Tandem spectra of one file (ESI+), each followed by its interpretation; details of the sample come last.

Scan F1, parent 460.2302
69.070(8) = C5H9+
107.086(11) = C8H11+
109.101(9) = C8H13+
119.086(100) = C9H11+
120.089(8)
125.096(8) = C8H13O+
133.065(15) = C9H9O+
135.080(12) = C9H11O+
149.060(10) = C9H9O2+
391.245(10)
What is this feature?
Ion C25H34NO7+, likely [M+NH4]+ of C25H30O7; structure open. This scan alone may not settle the call. Confidence 0.84. RT = 4.0 min

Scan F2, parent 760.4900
97.101(7) = C7H13+
107.086(5) = C8H11+
125.096(11) = C8H13O+
189.112(9) = C9H17O4+
193.122(4)
227.128(22) = C12H19O4+
293.211(9) = C18H29O3+
391.246(100) = C23H35O5+
392.249(34)
415.234(5) = C21H35O8+
Best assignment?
Ion C39H70NO13+, likely [M+NH4]+ of C39H66O13; structure open. This scan alone may not settle the call. Confidence 0.75. RT = 4.0 min

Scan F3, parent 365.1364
81.070(2) = C6H9+
93.070(2) = C7H9+
99.080(5) = C6H11O+
105.033(11) = C7H5O+
109.102(2) = C8H13+
125.097(2) = C8H13O+
149.059(2) = C9H9O2+
163.076(30) = C10H11O2+
267.158(2)
365.136(100) = C20H22NaO5+ precursor
Identity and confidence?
[M+Na]+ of C20H22O5; best candidate, uncertain: Di(propylene glycol) dibenzoate, CC(COCC(C)OC(=O)c1ccccc1)OC(=O)c1ccccc1. Confidence 0.52. RT = 4.0 min.
Structure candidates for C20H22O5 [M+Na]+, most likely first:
  52% Di(propylene glycol) dibenzoate, CC(COCC(C)OC(=O)c1ccccc1)OC(=O)c1ccccc1
  7% 3-(3-benzoyloxypropoxy)propyl benzoate, O=C(OCCCOCCCOC(=O)c1ccccc1)c1ccccc1
  41% none of these

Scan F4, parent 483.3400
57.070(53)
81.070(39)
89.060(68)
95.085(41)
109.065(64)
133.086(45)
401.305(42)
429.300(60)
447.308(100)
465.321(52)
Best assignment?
Low-mass fragments fit 95.085 C7H11+, 89.060 C4H9O2+, 81.070 C6H9+, 57.070 C4H9+. Often a marker: 89.060 (polyethylene glycol unit); isomers are possible. Formula: undetermined. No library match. RT = 4.0 min

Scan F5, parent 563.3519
95.085(17) = C7H11+
107.085(9) = C8H11+
125.096(24) = C8H13O+
149.060(100) = C9H9O2+
150.063(15)
193.086(24) = C11H13O3+
213.113(17) = C11H17O4+
227.128(33) = C12H19O4+
231.123(15) = C11H19O5+
563.359(46) = C30H52NaO8+ precursor
Identity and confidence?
Ion formula probably C30H52NaO8+. This scan alone may not settle the call. Confidence 0.56. RT = 4.1 min

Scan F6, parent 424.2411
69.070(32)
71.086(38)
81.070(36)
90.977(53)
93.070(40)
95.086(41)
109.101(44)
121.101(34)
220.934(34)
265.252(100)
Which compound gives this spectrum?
Low-mass fragments fit 121.101 C9H13+, 109.101 C8H13+, 95.086 C7H11+, 93.070 C7H9+, 81.070 C6H9+, 71.086 C5H11+, 69.070 C5H9+. Formula: undetermined. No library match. RT = 4.1 min

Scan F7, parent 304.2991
58.066(19) = C3H8N+
91.054(55) = C7H7+
92.058(4)
212.237(27) = C14H30N+ (loss of C7H8)
213.241(4)
304.299(100) = C21H38N+ precursor
What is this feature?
[M]+ of C21H38N; a weak lead is Benzododecinium, CCCCCCCCCCCC[N+](C)(C)Cc1ccccc1 or something close to it. Likely class: Benzene and substituted derivatives. Confidence 0.55. RT = 4.1 min.
Structure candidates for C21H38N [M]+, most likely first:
  55% Benzododecinium, CCCCCCCCCCCC[N+](C)(C)Cc1ccccc1
  45% none of these

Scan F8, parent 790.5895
57.034(7) = C3H5O+
59.050(100) = C3H7O+
115.075(4) = C6H11O2+
117.091(34) = C6H13O2+
175.133(12) = C9H19O3+
233.174(4)
Identity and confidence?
Likely CC(O)COC(C)COC(C)COC(C)COC(C)COC(C)COC(C)COC(C)COC(C)COC(C)COC(C)COC(C)COC(C)CO (C39H80O14, [M+NH4]+). Likely class: Organooxygen compounds. Confidence 0.77. RT = 4.1 min.
Structure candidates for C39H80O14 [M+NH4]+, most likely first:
  77% CC(O)COC(C)COC(C)COC(C)COC(C)COC(C)COC(C)COC(C)COC(C)COC(C)COC(C)COC(C)COC(C)CO
  23% none of these

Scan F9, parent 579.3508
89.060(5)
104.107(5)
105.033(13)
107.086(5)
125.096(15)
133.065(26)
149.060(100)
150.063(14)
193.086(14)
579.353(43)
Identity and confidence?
Low-mass fragments fit 107.086 C8H11+, 104.107 C5H14NO+, 89.060 C4H9O2+. Formula: undetermined. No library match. RT = 4.1 min

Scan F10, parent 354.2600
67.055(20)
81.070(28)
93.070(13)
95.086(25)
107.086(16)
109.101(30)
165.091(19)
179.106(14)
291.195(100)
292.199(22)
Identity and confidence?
Low-mass fragments fit 109.101 C8H13+, 107.086 C8H11+, 95.086 C7H11+, 93.070 C7H9+, 81.070 C6H9+, 67.055 C5H7+. Formula: undetermined. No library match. RT = 4.1 min

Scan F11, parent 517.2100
81.070(7) = C6H9+
89.060(7) = C4H9O2+
93.070(11) = C7H9+
105.033(19) = C7H5O+
109.101(6) = C8H13+
125.096(9) = C8H13O+
149.060(100) = C9H9O2+
150.063(9)
193.086(11) = C11H13O3+
293.211(8)
Which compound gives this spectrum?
Ion formula probably C27H33O10+. Confidence 0.64. RT = 4.1 min.
Structure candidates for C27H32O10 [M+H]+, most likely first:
  11% O=C(CCCC(=O)OCCOCCOC(=O)c1ccccc1)OCCOCCOC(=O)c1ccccc1 (in silico)
  89% none of these

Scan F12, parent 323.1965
137.000(100) = C3H6O4P+ (loss of C12H26O)
155.010(15) = C3H8O5P+ (loss of C12H24)
193.063(4) = C7H14O4P+ (loss of C8H18O)
211.073(20) = C7H16O5P+ (loss of C8H16)
267.135(8) = C11H24O5P+ (loss of C4H8)
323.194(3)
Identity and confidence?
Likely butyl 3-dibutoxyphosphorylpropanoate, CCCCOC(=O)CCP(=O)(OCCCC)OCCCC (C15H31O5P, [M+H]+). Likely class: Organic phosphonic acids and derivatives. Confidence 0.73. RT = 4.1 min.
Structure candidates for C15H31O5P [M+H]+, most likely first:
  73% butyl 3-dibutoxyphosphorylpropanoate, CCCCOC(=O)CCP(=O)(OCCCC)OCCCC
  27% none of these

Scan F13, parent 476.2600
71.086(28) = C5H11+
81.070(34) = C6H9+
83.049(50) = C5H7O+
83.086(30) = C6H11+
84.045(33) = C4H6NO+
95.086(41) = C7H11+
107.085(52) = C8H11+
109.101(32) = C8H13+
123.117(68) = C9H15+
125.096(100) = C8H13O+
What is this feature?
Ion formula probably C21H38N3O9+. This ion alone may not settle the call. Confidence 0.64. RT = 4.1 min

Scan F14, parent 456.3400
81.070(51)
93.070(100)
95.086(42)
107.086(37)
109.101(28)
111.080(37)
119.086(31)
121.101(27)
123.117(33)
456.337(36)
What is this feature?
Low-mass fragments fit 123.117 C9H15+, 121.101 C9H13+, 119.086 C9H11+, 109.101 C8H13+, 107.086 C8H11+, 95.086 C7H11+, 93.070 C7H9+, 81.070 C6H9+. Formula: undetermined. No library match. RT = 4.1 min

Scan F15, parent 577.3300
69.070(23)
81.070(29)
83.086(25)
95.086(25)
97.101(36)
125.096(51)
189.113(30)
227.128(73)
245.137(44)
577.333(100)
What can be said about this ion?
Low-mass fragments fit 97.101 C7H13+, 95.086 C7H11+, 83.086 C6H11+, 81.070 C6H9+, 69.070 C5H9+. Candidate ion formulas, none certain: C32H50O7P+ (score 0.14, explains 96%). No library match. RT = 4.1 min

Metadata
MS platform: Q Exactive
Method: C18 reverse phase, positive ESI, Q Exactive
Run type: blank
